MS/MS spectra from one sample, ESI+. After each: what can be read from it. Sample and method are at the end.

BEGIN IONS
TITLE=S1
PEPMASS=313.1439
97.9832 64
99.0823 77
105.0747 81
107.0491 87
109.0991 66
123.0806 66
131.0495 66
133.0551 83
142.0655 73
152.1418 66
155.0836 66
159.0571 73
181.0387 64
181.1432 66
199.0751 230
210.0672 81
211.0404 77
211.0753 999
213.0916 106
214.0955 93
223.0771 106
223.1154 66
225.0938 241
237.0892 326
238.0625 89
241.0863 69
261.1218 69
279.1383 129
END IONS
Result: Fragments: 213.0916 C14H13O2+, 211.0753 C14H11O2+, 199.0751 C13H11O2+, 107.0491 C7H7O+. Ion C19H21O4+, likely [M+H]+ of C19H20O4; structure open. Estimated probability 0.82. tR 162 s.

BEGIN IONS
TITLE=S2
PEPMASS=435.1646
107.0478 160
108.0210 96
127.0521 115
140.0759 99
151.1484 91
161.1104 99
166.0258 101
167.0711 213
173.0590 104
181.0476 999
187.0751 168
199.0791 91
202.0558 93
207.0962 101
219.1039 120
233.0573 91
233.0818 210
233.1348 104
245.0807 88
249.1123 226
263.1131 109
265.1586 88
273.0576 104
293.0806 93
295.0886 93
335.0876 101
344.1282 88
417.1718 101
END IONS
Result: Tentative composition C22H27O9+. A better scan would help confirm this. Some main peaks are unassigned, so the spectrum may be mixed. tR 169 s.

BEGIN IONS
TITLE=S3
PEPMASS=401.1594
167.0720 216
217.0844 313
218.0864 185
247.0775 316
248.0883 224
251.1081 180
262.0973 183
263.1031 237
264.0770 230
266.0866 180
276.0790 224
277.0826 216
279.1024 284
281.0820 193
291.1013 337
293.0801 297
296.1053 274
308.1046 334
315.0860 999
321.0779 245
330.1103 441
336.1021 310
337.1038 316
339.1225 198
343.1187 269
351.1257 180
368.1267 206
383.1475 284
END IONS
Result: Fragments: 383.1475 C22H23O6+, 343.1187 C19H19O6+, 321.0779 C19H13O5+, 315.0860 C17H15O6+, 291.1013 C19H15O3+, 279.1024 C18H15O3+. Ion C22H25O7+, likely [M+H]+ of C22H24O7; structure open. tR 180 s.

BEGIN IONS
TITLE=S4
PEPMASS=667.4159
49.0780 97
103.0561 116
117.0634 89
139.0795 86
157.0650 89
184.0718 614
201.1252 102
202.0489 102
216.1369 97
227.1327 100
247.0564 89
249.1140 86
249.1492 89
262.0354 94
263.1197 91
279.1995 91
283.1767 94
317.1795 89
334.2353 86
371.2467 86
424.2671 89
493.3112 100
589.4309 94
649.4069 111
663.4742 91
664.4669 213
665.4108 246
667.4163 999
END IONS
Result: Losses from the precursor: H2O to 649.4069. tR 387 s.

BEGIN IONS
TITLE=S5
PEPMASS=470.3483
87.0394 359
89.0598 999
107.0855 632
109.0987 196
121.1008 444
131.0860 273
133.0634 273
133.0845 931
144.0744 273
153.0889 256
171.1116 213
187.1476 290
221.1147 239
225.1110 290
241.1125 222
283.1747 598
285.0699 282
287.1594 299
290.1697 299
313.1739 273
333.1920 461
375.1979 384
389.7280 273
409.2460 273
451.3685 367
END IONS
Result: Tentative composition C26H48NO6+. Some main peaks are unassigned, so the spectrum may be mixed. tR 395 s.

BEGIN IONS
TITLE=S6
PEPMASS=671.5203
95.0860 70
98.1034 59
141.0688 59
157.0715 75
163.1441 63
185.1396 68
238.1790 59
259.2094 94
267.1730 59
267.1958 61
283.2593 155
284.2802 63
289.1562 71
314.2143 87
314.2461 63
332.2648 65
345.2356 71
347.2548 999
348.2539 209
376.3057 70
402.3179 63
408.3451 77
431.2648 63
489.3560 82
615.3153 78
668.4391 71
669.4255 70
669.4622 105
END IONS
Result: Low-mass fragments fit 163.1441 C7H19N2O2+, 95.0860 C7H11+. tR 447 s.

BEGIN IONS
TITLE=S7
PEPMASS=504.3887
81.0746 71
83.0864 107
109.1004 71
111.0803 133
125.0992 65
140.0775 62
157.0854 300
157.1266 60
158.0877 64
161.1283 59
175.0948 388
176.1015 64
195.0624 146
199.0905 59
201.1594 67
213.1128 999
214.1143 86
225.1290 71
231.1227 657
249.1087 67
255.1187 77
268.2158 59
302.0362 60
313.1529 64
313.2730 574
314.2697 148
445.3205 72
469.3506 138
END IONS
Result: Tentative composition C27H54NO7+. Estimated probability 0.56. tR 454 s.

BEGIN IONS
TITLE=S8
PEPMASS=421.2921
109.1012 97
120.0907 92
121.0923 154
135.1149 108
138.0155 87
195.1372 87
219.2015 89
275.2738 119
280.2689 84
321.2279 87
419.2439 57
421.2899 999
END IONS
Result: Tentative composition C23H42NaO5+. tR 458 s.

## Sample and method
Organism: Homo sapiens
Mass spectrometer: maXis
Sample: material: face skin swab; clinical group: transplant recipients, chronic illness; method: reverse phase C18, ESI positive, maXis Impact HD; side: Left; treatment: immunosuppressant therapy after organ transplant; time: clinic visit; extract: methanol 100%
Data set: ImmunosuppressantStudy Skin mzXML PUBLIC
